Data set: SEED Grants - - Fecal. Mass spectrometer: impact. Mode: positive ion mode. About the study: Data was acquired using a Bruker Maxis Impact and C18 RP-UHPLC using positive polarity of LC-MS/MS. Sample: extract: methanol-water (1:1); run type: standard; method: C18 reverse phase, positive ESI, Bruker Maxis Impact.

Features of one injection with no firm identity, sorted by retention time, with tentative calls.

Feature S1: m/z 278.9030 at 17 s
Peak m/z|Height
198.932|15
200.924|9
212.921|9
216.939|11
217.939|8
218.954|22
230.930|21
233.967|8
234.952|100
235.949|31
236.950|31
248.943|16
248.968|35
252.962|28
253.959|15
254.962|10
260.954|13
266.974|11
Likely inorganic or metal-containing ion.

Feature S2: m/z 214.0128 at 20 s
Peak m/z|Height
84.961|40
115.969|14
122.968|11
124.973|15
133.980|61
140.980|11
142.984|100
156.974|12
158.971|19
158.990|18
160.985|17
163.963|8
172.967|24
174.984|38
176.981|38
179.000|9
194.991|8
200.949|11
Likely inorganic or metal-containing ion.

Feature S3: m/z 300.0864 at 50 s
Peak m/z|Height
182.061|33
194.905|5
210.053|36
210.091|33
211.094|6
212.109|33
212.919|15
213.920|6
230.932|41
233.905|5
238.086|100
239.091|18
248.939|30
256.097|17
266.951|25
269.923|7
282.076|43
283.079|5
Peaks explained: 282.076 C16H12NO4+, 238.086 C15H12NO2+, 210.091 C14H12NO+. C16H14NO5+; most likely C16H13NO5 as [M+H]+. No structure assigned.

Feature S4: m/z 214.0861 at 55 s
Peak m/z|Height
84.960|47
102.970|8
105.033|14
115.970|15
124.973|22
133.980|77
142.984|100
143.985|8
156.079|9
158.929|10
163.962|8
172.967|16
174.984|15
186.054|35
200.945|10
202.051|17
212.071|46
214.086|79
Probably not a sample metabolite as such: calcium adduct ion, CaC7H19O3Na+.

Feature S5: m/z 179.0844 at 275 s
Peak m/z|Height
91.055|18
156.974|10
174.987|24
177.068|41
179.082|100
Composition C14H11+; not identified further.

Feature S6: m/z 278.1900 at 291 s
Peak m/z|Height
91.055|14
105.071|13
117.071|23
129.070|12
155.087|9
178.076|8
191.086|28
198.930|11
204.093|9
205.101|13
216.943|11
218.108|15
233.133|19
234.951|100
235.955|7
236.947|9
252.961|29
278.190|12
Peaks explained: 233.133 C18H17+, 191.086 C15H11+, 117.071 C9H9+. Composition C20H24N+; not identified further. Much of the strong signal is not assigned to this ion.

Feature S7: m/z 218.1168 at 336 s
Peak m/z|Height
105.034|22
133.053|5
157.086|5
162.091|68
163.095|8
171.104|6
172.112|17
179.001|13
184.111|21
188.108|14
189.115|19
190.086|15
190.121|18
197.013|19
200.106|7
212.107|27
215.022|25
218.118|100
C13H16NO2+; most likely C13H15NO2 as [M+H]+. No structure assigned.

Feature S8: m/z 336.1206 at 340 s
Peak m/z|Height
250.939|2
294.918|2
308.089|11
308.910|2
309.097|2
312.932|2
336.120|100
[M+Na]+ of C18H19NO4, probably Coumarin 314, CCOC(=O)c1cc2cc3c4c(c2oc1=O)CCCN4CCC3.
Structure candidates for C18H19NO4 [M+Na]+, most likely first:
Coumarin 314, CCOC(=O)c1cc2cc3c4c(c2oc1=O)CCCN4CCC3, p=0.74
other, p=0.26

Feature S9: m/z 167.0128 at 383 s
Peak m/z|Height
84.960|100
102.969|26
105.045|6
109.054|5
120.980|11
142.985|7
Likely inorganic or metal-containing ion.

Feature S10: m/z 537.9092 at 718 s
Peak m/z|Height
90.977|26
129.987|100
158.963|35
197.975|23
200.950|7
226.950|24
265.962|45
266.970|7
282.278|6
Likely inorganic or metal-containing ion.
